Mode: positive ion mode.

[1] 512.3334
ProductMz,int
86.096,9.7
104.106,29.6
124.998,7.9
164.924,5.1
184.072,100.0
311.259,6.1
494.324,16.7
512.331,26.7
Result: A weak lead: LPC 16:0;O, C24H50NO8P, [M+H]+. RT 336 s.
Peak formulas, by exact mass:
- 512.331 C24H51NO8P+ precursor
- 494.324 C24H49NO7P+ (loss of H2O)
- 124.998 C2H6O4P+
- 104.106 C5H14NO+
- 86.096 C5H12N+

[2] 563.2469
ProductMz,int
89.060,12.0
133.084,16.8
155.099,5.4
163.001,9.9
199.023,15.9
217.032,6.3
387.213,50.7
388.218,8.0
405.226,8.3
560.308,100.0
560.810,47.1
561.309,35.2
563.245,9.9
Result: Precursor loses C6H8O6 to 387.213. By mass alone: 89.060 C4H9O2+. Formula: undetermined. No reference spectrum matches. RT 274 s.

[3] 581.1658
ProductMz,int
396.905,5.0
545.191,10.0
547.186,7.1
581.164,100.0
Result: Ion formula probably C30H31Cl2N4O4+. RT 301 s.

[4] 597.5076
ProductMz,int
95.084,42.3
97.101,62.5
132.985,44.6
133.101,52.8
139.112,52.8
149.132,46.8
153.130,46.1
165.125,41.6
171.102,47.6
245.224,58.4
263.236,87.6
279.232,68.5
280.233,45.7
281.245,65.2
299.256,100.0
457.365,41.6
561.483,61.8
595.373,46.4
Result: Ion formula probably C36H69O6+. RT 595 s.
Peak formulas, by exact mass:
- 561.483 C36H65O4+ (loss of 2 H2O)
- 299.256 C18H35O3+
- 281.245 C18H33O2+
- 279.232 C18H31O2+
- 263.236 C18H31O+
- 245.224 C18H29+
- 165.125 C11H17O+
- 149.132 C11H17+
- 139.112 C9H15O+
- 133.101 C10H13+
- 97.101 C7H13+
- 95.084 C7H11+

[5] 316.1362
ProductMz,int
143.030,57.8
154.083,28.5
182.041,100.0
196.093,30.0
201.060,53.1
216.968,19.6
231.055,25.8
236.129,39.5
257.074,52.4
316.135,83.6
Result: [M+Na]+ of C12H23NO7; a weak lead is CC(C)CC(NC(C=O)C(O)C(O)C(O)CO)C(=O)O or something close to it. RT 24 s.
Peak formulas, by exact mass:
- 316.135 C12H23NNaO7+ precursor
- 182.041 C6H9NNaO4+
- 154.083 C6H13NNaO2+
- 143.030 C4H8NaO4+
Chance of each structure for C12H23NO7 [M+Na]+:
- CC(C)CC(NC(C=O)C(O)C(O)C(O)CO)C(=O)O: 0.31
- CCC(C)C(NC(C=O)C(O)C(O)C(O)CO)C(=O)O (in silico): 0.07
- something else: 0.62

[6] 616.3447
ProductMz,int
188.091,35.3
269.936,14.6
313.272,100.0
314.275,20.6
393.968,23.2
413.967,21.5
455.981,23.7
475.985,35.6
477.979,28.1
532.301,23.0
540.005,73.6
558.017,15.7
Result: Ion C27H55NO12P+, likely [M+H]+ of C27H54NO12P; structure open. Much of the strong signal is not assigned to this ion. RT 411 s.

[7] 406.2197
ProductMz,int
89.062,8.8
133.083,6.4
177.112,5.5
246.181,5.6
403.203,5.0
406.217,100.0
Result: Ion formula probably C22H32NO6+. The call may need more than this one scan. RT 253 s.

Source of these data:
Species: Homo sapiens
Acquired on: maXis
Preparation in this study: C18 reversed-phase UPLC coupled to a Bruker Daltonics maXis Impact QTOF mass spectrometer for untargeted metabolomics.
Method: C18 RP-UPLC, Bruker maXis Impact
Study: ONR Fecal match - ONR Plasma match
